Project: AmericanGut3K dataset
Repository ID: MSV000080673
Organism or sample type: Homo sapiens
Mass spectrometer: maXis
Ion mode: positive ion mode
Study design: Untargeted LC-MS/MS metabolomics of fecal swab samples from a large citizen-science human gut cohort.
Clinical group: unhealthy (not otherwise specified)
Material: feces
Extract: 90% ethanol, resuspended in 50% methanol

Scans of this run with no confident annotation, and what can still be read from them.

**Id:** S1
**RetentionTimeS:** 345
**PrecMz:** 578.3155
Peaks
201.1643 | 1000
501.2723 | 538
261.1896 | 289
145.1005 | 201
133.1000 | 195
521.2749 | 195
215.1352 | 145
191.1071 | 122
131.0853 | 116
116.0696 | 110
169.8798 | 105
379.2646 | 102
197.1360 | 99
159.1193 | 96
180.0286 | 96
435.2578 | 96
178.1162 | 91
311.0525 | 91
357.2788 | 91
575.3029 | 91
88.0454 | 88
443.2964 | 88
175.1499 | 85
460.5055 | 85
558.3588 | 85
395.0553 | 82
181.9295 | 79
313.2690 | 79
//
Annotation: Ion formula probably C27H48NO12+.
Fragment ions: m/z 435.2578 C21H39O9+ (loss of C6H9NO3); m/z 379.2646 C26H35O2+ (loss of CH13NO10); m/z 357.2788 C24H37O2+; m/z 311.0525 C17H11O6+; m/z 201.1643 C15H21+; m/z 191.1071 C12H15O2+; m/z 180.0286 C8H6NO4+; m/z 145.1005 C11H13+; m/z 133.1000 C10H13+; m/z 131.0853 C10H11+
Ranked candidates for C27H44O12 [M+NH4]+: 0.08 CC1=CC2C(=C(COC3OC(CO)C(O)C(O)C3O)CCC2C(C)COC2OC(CO)C(O)C(O)C2O)CC1; 0.06 CC(C)C1CCC(COC2OC(CO)C(O)C(O)C2O)=C2CCC(COC3OC(CO)C(O)C(O)C3O)=CC21; 0.86 other

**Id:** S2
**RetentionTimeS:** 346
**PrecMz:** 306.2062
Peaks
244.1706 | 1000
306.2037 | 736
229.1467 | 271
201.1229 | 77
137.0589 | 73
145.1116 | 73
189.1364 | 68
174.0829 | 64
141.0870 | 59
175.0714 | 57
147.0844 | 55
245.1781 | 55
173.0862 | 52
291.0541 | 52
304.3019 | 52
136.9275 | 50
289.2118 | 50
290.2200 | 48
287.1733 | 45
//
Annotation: Ion C18H28NO3+, likely [M+H]+ of C18H27NO3; structure open.
Fragment ions: m/z 306.2037 precursor; m/z 244.1706 C16H22NO+ (loss of C2H6O2); m/z 229.1467 C15H19NO+•; m/z 137.0589 C8H9O2+ (loss of C10H19NO)
Ranked candidates for C18H27NO3 [M+H]+: 0.29 Droxypropine, CCC(=O)C1(c2ccccc2)CCN(CCOCCO)CC1; 0.03 COCOC1CC2CC=CC(=O)C23CC2CN(C)CCC2C13; 0.68 other

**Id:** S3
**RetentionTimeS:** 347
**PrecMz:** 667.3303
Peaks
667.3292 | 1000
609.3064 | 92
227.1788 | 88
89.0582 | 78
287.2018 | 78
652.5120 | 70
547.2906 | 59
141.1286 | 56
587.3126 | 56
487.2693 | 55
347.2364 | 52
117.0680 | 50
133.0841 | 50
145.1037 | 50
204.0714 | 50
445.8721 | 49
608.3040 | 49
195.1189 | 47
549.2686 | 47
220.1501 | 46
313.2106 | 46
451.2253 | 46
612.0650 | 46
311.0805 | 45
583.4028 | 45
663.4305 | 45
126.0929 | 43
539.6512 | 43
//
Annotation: Ion formula probably C32H52NaO13+. This scan alone may not settle the call.
